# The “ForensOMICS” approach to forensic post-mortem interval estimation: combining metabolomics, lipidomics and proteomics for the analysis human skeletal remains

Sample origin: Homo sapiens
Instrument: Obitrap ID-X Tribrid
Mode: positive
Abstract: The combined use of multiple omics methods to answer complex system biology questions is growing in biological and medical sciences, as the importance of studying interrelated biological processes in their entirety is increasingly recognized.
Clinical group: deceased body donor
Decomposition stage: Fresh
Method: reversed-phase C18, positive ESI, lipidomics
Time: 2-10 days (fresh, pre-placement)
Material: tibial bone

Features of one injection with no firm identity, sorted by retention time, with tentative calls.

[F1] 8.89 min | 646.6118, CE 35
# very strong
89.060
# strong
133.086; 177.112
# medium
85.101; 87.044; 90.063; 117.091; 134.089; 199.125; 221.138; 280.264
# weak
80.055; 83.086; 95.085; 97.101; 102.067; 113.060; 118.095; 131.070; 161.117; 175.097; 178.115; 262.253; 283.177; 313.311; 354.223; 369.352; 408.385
Tentative composition C42H80NO3+. Estimated probability 0.54.
Annotated peaks: m/z 408.385 C26H50NO2+; m/z 313.311 C20H41O2+; m/z 280.264 C18H34NO+; m/z 117.091 C6H13O2+; m/z 95.085 C7H11+; m/z 87.044 C4H7O2+; m/z 85.101 C6H13+

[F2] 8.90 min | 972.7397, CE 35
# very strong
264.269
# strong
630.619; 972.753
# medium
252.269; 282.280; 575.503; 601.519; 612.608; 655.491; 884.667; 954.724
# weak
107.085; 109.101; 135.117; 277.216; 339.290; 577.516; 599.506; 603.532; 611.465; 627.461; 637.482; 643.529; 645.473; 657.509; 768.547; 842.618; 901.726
C54H102NO13+; most likely C54H101NO13 as [M+H]+. No structure assigned. Estimated probability 0.78. The spectrum may be mixed.
Annotated peaks: m/z 954.724 C54H100NO12+ loss of H2O; m/z 630.619 C42H80NO2+; m/z 612.608 C42H78NO+; m/z 601.519 C39H69O4+; m/z 575.503 C37H67O4+; m/z 282.280 C18H36NO+; m/z 277.216 C18H29O2+; m/z 264.269 C18H34N+; m/z 252.269 C17H34N+

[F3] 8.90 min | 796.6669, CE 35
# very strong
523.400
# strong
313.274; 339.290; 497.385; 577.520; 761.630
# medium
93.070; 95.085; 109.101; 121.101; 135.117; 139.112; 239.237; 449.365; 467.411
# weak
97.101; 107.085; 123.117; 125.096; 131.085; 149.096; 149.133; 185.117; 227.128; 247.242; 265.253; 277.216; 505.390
Tentative composition C47H90NO8+.
Annotated peaks: m/z 761.630 C47H85O7+ loss of H2O + NH3; m/z 577.520 C37H69O4+; m/z 523.400 C31H55O6+; m/z 497.385 C29H53O6+; m/z 467.411 C29H55O4+; m/z 339.290 C21H39O3+; m/z 313.274 C19H37O3+; m/z 265.253 C18H33O+; m/z 239.237 C16H31O+; m/z 139.112 C9H15O+; m/z 123.117 C9H15+; m/z 109.101 C8H13+; m/z 107.085 C8H11+; m/z 97.101 C7H13+; m/z 95.085 C7H11+; m/z 93.070 C7H9+

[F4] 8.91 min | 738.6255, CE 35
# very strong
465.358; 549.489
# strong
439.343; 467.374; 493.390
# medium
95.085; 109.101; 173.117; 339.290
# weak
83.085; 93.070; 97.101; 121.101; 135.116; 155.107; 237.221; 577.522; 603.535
[M+NH4]+ of C44H80O7; a weak lead is CCCCCC=CCC=CCCCCCCCC(=O)OCC(CO)COC(=O)CCCC(=O)OC(CCCCCCCC)CCCCCCCC or something close to it. Estimated probability 0.52.
Annotated peaks: m/z 603.535 C39H71O4+ loss of C5H13NO3; m/z 549.489 C35H65O4+ loss of C9H19NO3; m/z 493.390 C30H53O5+; m/z 467.374 C28H51O5+; m/z 465.358 C28H49O5+; m/z 439.343 C26H47O5+; m/z 339.290 C21H39O3+; m/z 173.117 C9H17O3+; m/z 109.101 C8H13+; m/z 95.085 C7H11+; m/z 83.085 C6H11+

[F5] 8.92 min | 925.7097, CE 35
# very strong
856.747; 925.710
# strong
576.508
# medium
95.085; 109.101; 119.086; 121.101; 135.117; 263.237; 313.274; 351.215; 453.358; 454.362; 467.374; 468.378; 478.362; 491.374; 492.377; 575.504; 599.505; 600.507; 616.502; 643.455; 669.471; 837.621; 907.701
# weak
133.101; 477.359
Tentative composition C55H98NaO9+. This ion alone may not settle the call. Estimated probability 0.78. The spectrum may be mixed.
Annotated peaks: m/z 925.710 C55H98NaO9+ precursor; m/z 907.701 C55H96NaO8+ loss of H2O; m/z 837.621 C50H86NaO8+ loss of C5H12O; m/z 669.471 C39H66NaO7+; m/z 599.505 C39H67O4+; m/z 575.504 C37H67O4+; m/z 491.374 C30H51O5+; m/z 477.359 C29H49O5+; m/z 467.374 C28H51O5+; m/z 453.358 C27H49O5+; m/z 313.274 C19H37O3+; m/z 263.237 C18H31O+; m/z 119.086 C9H11+; m/z 109.101 C8H13+; m/z 95.085 C7H11+

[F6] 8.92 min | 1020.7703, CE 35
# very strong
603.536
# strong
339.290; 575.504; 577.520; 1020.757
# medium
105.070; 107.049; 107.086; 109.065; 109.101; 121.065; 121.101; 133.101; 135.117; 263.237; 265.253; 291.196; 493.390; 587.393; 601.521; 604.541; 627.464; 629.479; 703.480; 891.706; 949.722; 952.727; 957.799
Small ions: 121.065 C8H9O+, 109.101 C8H13+, 109.065 C7H9O+, 107.086 C8H11+, 107.049 C7H7O+, 105.070 C8H9+.

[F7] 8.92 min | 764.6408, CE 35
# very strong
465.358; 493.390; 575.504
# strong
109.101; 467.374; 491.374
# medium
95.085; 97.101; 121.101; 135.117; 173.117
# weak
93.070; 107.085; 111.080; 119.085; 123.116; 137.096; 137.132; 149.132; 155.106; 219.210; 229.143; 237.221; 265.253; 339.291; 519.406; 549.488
C46H86NO7+; most likely C46H82O7 as [M+NH4]+. No structure assigned. Estimated probability 0.96.
Annotated peaks: m/z 575.504 C37H67O4+ loss of C9H19NO3; m/z 493.390 C30H53O5+; m/z 491.374 C30H51O5+; m/z 467.374 C28H51O5+; m/z 465.358 C28H49O5+; m/z 173.117 C9H17O3+; m/z 155.106 C9H15O2+; m/z 109.101 C8H13+; m/z 97.101 C7H13+; m/z 95.085 C7H11+

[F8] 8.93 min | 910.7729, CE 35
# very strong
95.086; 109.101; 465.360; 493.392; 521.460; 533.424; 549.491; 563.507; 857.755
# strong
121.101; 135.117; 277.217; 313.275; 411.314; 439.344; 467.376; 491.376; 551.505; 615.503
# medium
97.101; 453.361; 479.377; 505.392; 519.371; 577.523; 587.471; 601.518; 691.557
Small ions: 109.101 C8H13+, 97.101 C7H13+, 95.086 C7H11+. The spectrum may be mixed.

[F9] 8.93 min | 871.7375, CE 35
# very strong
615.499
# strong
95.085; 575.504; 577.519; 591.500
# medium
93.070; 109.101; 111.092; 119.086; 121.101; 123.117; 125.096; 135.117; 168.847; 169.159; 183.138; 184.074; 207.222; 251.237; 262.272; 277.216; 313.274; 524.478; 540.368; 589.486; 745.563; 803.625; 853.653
Small ions: 169.159 C11H21O+, 125.096 C8H13O+, 123.117 C9H15+, 119.086 C9H11+, 111.092 C6H11N2+, 109.101 C8H13+, 95.085 C7H11+, 93.070 C7H9+.

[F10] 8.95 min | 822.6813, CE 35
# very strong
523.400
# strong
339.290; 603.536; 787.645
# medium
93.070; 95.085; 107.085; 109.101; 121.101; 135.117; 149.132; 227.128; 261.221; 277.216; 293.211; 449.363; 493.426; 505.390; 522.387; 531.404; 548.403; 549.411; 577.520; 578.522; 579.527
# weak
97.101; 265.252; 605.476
Tentative composition C49H92NO8+.
Annotated peaks: m/z 787.645 C49H87O7+ loss of H2O + NH3; m/z 605.476 C37H65O6+; m/z 603.536 C39H71O4+; m/z 577.520 C37H69O4+; m/z 523.400 C31H55O6+; m/z 505.390 C31H53O5+; m/z 493.426 C31H57O4+; m/z 449.363 C28H49O4+; m/z 339.290 C21H39O3+; m/z 293.211 C18H29O3+; m/z 277.216 C18H29O2+; m/z 265.252 C18H33O+; m/z 261.221 C18H29O+; m/z 227.128 C12H19O4+; m/z 149.132 C11H17+; m/z 109.101 C8H13+; m/z 107.085 C8H11+; m/z 97.101 C7H13+; m/z 95.085 C7H11+; m/z 93.070 C7H9+

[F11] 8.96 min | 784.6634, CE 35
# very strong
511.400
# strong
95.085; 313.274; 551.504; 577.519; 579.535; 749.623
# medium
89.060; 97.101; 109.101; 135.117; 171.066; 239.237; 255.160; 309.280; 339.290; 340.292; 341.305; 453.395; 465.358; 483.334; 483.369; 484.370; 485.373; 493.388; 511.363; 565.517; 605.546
Mass differences fit H2O + NH3 to 749.623. Small ions: 109.101 C8H13+, 97.101 C7H13+, 95.085 C7H11+, 89.060 C4H9O2+.

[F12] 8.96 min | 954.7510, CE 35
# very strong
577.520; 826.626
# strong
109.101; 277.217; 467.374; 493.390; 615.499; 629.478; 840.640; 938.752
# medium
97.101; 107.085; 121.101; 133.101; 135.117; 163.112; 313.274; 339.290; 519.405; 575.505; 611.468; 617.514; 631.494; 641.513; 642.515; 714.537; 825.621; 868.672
Small ions: 163.112 C11H15O+, 109.101 C8H13+, 107.085 C8H11+, 97.101 C7H13+.

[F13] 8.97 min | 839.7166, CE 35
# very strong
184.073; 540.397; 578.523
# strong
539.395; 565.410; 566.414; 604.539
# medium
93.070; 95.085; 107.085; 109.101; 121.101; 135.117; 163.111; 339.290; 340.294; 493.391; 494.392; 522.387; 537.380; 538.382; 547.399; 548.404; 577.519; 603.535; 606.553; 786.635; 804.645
Small ions: 109.101 C8H13+, 107.085 C8H11+, 95.085 C7H11+, 93.070 C7H9+.

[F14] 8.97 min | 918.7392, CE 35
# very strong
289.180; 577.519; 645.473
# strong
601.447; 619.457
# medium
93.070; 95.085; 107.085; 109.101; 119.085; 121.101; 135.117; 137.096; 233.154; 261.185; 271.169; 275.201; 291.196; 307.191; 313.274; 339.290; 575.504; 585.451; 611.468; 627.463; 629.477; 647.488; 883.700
Tentative composition C55H100NO9+.
Annotated peaks: m/z 883.700 C55H95O8+ loss of H2O + NH3; m/z 647.488 C39H67O7+; m/z 645.473 C39H65O7+; m/z 629.477 C39H65O6+; m/z 619.457 C37H63O7+; m/z 601.447 C37H61O6+; m/z 585.451 C37H61O5+; m/z 577.519 C37H69O4+; m/z 575.504 C37H67O4+; m/z 339.290 C21H39O3+; m/z 313.274 C19H37O3+; m/z 307.191 C18H27O4+; m/z 291.196 C18H27O3+; m/z 289.180 C18H25O3+; m/z 275.201 C18H27O2+; m/z 271.169 C18H23O2+; m/z 261.185 C17H25O2+; m/z 233.154 C15H21O2+; m/z 137.096 C9H13O+; m/z 119.085 C9H11+; m/z 109.101 C8H13+; m/z 107.085 C8H11+; m/z 95.085 C7H11+; m/z 93.070 C7H9+

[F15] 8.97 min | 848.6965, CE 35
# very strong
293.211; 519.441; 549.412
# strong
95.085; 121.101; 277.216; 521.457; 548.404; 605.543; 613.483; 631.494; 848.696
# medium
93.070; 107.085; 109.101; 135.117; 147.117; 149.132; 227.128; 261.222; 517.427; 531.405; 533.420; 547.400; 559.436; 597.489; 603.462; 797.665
Small ions: 149.132 C11H17+, 147.117 C11H15+, 109.101 C8H13+, 107.085 C8H11+, 95.085 C7H11+, 93.070 C7H9+.

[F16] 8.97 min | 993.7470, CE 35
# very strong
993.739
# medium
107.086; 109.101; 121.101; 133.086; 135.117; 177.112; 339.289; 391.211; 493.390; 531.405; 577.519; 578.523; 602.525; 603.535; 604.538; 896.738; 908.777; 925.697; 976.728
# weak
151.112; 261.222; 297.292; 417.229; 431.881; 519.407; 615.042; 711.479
Small ions: 151.112 C10H15O+, 109.101 C8H13+, 107.086 C8H11+. The spectrum may be mixed.

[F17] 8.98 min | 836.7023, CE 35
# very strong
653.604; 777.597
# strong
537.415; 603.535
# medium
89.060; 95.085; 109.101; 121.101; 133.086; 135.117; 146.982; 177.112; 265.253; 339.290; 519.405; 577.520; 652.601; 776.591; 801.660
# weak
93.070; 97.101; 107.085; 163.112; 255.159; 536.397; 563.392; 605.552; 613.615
Tentative composition C50H94NO8+. This scan alone may not settle the call. The spectrum may be mixed.

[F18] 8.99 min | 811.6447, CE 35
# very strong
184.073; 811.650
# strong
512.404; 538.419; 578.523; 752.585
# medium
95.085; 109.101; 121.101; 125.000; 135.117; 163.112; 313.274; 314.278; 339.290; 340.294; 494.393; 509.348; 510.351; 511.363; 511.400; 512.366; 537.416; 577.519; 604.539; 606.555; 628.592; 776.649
Small ions: 163.112 C11H15O+, 109.101 C8H13+, 95.085 C7H11+. The spectrum may be mixed.

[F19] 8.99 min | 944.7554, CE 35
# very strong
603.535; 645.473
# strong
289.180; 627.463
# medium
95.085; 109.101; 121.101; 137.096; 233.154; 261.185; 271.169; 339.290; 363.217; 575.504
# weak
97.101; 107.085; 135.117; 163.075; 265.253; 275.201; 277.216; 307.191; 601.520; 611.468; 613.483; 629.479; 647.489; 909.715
Tentative composition C55H103NNaO9+. This ion alone may not settle the call. Estimated probability 0.72.
Annotated peaks: m/z 603.535 C39H71O4+; m/z 601.520 C39H69O4+; m/z 575.504 C37H67O4+; m/z 363.217 C21H31O5+; m/z 339.290 C21H39O3+; m/z 307.191 C18H27O4+; m/z 289.180 C18H25O3+; m/z 271.169 C18H23O2+; m/z 261.185 C17H25O2+; m/z 233.154 C15H21O2+; m/z 137.096 C9H13O+; m/z 109.101 C8H13+; m/z 97.101 C7H13+; m/z 95.085 C7H11+
